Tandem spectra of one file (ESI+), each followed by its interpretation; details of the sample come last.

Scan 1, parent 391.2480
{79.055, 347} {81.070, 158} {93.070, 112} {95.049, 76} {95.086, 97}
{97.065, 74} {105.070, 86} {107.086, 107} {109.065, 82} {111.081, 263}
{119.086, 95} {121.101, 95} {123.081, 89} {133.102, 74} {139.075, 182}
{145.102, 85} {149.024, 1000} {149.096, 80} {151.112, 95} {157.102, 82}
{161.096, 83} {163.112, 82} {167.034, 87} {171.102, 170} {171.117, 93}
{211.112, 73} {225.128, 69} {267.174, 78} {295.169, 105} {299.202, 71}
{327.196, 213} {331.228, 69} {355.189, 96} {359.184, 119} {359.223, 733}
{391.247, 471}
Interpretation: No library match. No confident formula. Low-mass fragments fit 171.117 C13H15+, 171.102 C9H15O3+, 163.112 C11H15O+, 151.112 C10H15O+, 149.096 C10H13O+, 133.102 C10H13+, 123.081 C8H11O+, 121.101 C9H13+, 119.086 C9H11+, 111.081 C7H11O+, 109.065 C7H9O+, 107.086 C8H11+, 105.070 C8H9+, 97.065 C6H9O+, 95.086 C7H11+, 95.049 C6H7O+, 93.070 C7H9+, 81.070 C6H9+, 79.055 C6H7+. tR 10.3 min.

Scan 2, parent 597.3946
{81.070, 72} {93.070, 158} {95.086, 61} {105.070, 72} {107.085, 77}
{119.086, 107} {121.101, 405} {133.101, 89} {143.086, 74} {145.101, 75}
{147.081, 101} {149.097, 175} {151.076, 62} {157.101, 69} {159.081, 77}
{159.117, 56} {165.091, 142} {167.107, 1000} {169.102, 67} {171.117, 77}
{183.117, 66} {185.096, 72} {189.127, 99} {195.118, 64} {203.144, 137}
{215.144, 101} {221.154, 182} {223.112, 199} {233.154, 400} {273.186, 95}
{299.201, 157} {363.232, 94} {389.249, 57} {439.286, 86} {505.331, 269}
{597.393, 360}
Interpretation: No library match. No confident formula. Low-mass fragments fit 171.117 C13H15+, 169.102 C13H13+, 159.117 C12H15+, 151.076 C9H11O2+, 149.097 C10H13O+, 143.086 C11H11+, 133.101 C10H13+, 121.101 C9H13+, 119.086 C9H11+, 107.085 C8H11+, 105.070 C8H9+, 95.086 C7H11+, 93.070 C7H9+, 81.070 C6H9+. tR 10.5 min.

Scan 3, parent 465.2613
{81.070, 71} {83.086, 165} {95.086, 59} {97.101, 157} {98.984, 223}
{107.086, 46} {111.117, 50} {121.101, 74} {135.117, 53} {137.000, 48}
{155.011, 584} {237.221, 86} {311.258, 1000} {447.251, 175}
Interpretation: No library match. No confident formula. Low-mass fragments fit 135.117 C10H15+, 121.101 C9H13+, 97.101 C7H13+, 95.086 C7H11+, 83.086 C6H11+, 81.070 C6H9+. tR 10.4 min.

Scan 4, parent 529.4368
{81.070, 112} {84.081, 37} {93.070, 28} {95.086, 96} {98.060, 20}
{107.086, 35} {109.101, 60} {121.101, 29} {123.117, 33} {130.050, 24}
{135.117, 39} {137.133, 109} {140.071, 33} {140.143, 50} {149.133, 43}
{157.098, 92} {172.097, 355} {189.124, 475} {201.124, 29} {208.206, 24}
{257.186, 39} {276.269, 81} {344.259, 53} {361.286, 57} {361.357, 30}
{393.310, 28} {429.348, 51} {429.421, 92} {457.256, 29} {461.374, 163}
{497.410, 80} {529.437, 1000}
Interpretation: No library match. No confident formula. Low-mass fragments fit 172.097 C8H14NO3+, 149.133 C11H17+, 140.143 C9H18N+, 140.071 C7H10NO2+, 137.133 C10H17+, 135.117 C10H15+, 130.050 C5H8NO3+, 123.117 C9H15+, 121.101 C9H13+, 109.101 C8H13+, 107.086 C8H11+, 95.086 C7H11+, 93.070 C7H9+, 84.081 C5H10N+, 81.070 C6H9+. tR 10.6 min.

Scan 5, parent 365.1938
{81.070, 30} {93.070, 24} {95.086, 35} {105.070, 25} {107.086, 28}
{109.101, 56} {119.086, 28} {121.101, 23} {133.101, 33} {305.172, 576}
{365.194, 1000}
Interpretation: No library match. No confident formula. Low-mass fragments fit 133.101 C10H13+, 109.101 C8H13+, 95.086 C7H11+, 81.070 C6H9+. tR 10.2 min.

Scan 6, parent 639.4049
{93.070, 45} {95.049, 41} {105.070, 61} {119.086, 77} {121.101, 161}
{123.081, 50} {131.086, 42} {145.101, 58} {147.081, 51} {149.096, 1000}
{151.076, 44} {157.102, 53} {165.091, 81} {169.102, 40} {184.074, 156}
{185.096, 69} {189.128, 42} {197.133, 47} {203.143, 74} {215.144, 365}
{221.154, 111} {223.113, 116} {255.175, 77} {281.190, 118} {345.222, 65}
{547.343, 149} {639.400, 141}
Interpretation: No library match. No confident formula. Low-mass fragments fit 149.096 C10H13O+, 123.081 C8H11O+, 121.101 C9H13+, 119.086 C9H11+, 105.070 C8H9+. tR 10.3 min.

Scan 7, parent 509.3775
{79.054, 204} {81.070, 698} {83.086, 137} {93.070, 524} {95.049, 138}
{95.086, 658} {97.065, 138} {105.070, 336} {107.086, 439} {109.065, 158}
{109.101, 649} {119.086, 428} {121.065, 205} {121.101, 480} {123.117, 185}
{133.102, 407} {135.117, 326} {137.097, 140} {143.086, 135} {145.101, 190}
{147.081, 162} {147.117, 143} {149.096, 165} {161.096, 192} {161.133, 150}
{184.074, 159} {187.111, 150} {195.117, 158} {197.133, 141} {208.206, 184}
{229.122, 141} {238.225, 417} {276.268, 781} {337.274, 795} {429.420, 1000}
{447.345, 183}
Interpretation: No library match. No confident formula. Low-mass fragments fit 161.133 C12H17+, 147.117 C11H15+, 143.086 C11H11+, 137.097 C9H13O+, 135.117 C10H15+, 133.102 C10H13+, 123.117 C9H15+, 121.101 C9H13+, 119.086 C9H11+, 109.101 C8H13+, 109.065 C7H9O+, 107.086 C8H11+, 105.070 C8H9+, 97.065 C6H9O+, 95.086 C7H11+, 95.049 C6H7O+, 93.070 C7H9+, 83.086 C6H11+, 81.070 C6H9+, 79.054 C6H7+. tR 10.3 min.

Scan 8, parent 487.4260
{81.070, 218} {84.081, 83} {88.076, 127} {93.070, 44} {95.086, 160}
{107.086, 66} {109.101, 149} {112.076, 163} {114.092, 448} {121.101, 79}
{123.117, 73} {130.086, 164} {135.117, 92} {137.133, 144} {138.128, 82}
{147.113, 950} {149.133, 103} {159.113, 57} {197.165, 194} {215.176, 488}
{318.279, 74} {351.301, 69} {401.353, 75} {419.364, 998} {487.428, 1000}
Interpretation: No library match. No confident formula. Low-mass fragments fit 159.113 C7H15N2O2+, 149.133 C11H17+, 147.113 C6H15N2O2+, 138.128 C9H16N+, 137.133 C10H17+, 135.117 C10H15+, 130.086 C6H12NO2+, 123.117 C9H15+, 121.101 C9H13+, 114.092 C6H12NO+, 112.076 C6H10NO+, 109.101 C8H13+, 107.086 C8H11+, 95.086 C7H11+, 88.076 C4H10NO+, 84.081 C5H10N+, 81.070 C6H9+. tR 10.4 min.

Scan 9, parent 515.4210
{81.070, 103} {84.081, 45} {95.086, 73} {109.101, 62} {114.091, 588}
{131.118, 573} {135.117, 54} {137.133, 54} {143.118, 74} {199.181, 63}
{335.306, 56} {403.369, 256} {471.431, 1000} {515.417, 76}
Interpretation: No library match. No confident formula. Low-mass fragments fit 143.118 C7H15N2O+, 137.133 C10H17+, 135.117 C10H15+, 131.118 C6H15N2O+, 114.091 C6H12NO+, 109.101 C8H13+, 95.086 C7H11+, 81.070 C6H9+. tR 10.2 min.

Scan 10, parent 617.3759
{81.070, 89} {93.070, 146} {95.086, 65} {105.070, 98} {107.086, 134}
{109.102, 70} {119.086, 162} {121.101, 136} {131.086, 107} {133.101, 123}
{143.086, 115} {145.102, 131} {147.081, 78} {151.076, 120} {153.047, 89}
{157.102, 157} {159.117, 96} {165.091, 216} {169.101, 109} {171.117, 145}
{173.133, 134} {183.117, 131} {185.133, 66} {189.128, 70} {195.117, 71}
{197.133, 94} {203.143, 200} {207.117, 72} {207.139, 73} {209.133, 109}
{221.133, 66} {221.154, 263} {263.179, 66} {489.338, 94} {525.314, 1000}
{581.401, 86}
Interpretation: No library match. No confident formula. Low-mass fragments fit 173.133 C13H17+, 171.117 C13H15+, 169.101 C13H13+, 165.091 C10H13O2+, 159.117 C12H15+, 143.086 C11H11+, 133.101 C10H13+, 131.086 C10H11+, 121.101 C9H13+, 119.086 C9H11+, 109.102 C8H13+, 107.086 C8H11+, 105.070 C8H9+, 95.086 C7H11+, 93.070 C7H9+, 81.070 C6H9+. tR 10.5 min.

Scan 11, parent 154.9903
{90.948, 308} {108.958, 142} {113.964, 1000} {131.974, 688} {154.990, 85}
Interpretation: Probably not a sample metabolite as such: iron adduct ion, FeC4H7N2O+. tR 10.2 min.

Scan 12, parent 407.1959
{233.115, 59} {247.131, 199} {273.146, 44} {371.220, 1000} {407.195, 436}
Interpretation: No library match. No confident formula. tR 10.4 min.

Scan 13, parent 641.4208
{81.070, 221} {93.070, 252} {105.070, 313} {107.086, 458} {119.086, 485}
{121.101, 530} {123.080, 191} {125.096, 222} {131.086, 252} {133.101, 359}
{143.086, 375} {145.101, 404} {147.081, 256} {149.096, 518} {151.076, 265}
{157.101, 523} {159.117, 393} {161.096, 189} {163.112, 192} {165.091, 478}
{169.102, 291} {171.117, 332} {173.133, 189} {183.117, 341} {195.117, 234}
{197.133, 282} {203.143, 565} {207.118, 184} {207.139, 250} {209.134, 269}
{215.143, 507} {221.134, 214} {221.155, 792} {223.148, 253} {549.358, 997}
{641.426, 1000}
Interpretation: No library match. No confident formula. Low-mass fragments fit 173.133 C13H17+, 171.117 C13H15+, 169.102 C13H13+, 163.112 C11H15O+, 159.117 C12H15+, 149.096 C10H13O+, 143.086 C11H11+, 133.101 C10H13+, 131.086 C10H11+, 125.096 C8H13O+, 123.080 C8H11O+, 121.101 C9H13+, 119.086 C9H11+, 107.086 C8H11+, 105.070 C8H9+, 93.070 C7H9+, 81.070 C6H9+. tR 10.3 min.

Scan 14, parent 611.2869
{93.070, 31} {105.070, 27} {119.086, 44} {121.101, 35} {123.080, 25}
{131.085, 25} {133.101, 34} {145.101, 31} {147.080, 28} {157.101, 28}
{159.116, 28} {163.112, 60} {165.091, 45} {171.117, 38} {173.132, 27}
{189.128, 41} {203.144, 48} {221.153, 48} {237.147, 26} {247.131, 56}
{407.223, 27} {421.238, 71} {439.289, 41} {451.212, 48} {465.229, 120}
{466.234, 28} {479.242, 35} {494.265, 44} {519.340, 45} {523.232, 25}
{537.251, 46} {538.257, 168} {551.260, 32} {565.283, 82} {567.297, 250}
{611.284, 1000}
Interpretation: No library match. No confident formula. Low-mass fragments fit 173.132 C13H17+, 171.117 C13H15+, 163.112 C11H15O+, 159.116 C12H15+, 133.101 C10H13+, 131.085 C10H11+, 121.101 C9H13+, 119.086 C9H11+, 105.070 C8H9+, 93.070 C7H9+. tR 10.5 min.

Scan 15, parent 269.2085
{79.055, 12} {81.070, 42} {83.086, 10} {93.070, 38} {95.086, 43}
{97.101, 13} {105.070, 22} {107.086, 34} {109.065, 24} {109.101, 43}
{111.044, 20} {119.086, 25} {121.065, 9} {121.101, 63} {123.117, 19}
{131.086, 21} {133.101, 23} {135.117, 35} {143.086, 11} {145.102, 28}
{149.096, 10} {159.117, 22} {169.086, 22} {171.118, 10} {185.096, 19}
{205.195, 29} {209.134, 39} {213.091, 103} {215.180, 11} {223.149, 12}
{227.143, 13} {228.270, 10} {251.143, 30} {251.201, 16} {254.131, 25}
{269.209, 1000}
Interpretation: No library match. No confident formula. tR 10.4 min.

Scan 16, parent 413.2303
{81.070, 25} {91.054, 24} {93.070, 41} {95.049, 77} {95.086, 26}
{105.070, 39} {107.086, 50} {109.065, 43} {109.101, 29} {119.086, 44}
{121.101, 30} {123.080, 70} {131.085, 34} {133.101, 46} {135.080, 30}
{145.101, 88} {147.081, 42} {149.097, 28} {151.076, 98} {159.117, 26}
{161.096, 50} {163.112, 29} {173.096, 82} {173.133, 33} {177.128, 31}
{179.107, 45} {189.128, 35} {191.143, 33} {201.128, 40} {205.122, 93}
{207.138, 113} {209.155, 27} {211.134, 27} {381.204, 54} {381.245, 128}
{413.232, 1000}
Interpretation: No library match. No confident formula. Low-mass fragments fit 173.133 C13H17+, 163.112 C11H15O+, 159.117 C12H15+, 149.097 C10H13O+, 135.080 C9H11O+, 133.101 C10H13+, 131.085 C10H11+, 123.080 C8H11O+, 121.101 C9H13+, 119.086 C9H11+, 109.101 C8H13+, 109.065 C7H9O+, 107.086 C8H11+, 105.070 C8H9+, 95.086 C7H11+, 95.049 C6H7O+, 93.070 C7H9+, 91.054 C7H7+, 81.070 C6H9+. Often a marker: 91.054 (benzyl or tropylium); isomers are possible. tR 10.3 min.

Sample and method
Source given for the study: environmental samples
Acquired on: Q Exactive
Latitude and longitude as deposited: 34.85 N, 121.45 W
Extract: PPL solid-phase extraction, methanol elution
Material: seawater dissolved organic matter
Method: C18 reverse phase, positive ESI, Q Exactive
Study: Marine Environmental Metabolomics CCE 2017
